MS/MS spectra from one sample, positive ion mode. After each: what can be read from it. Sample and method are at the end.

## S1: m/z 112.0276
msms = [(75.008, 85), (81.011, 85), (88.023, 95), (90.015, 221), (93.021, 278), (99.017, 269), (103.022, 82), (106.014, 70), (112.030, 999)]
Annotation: Not annotated. RT = 376 s

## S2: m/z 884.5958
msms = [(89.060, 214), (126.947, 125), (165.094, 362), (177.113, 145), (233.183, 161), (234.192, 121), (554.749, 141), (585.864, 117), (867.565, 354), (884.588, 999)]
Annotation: Neutral losses: NH3 to 867.565. Low-mass fragments fit 89.060 C4H9O2+. Often a marker: 89.060 (polyethylene glycol unit); isomers are possible. RT = 508 s

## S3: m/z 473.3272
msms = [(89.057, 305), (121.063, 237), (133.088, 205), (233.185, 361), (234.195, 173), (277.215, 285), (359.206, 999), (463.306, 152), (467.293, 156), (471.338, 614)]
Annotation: Tentative composition C26H47O7+. What was isolated is the M+2 isotope of that ion. RT = 601 s

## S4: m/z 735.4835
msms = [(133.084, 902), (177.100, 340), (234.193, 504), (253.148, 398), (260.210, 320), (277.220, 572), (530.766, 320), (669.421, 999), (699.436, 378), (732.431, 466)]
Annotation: Tentative composition C38H71O13+. This scan alone may not settle the call. Some main peaks are unassigned, so the spectrum may be mixed. RT = 710 s

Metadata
Mass spectrometer: maXis 4G
Run type: blank
Study: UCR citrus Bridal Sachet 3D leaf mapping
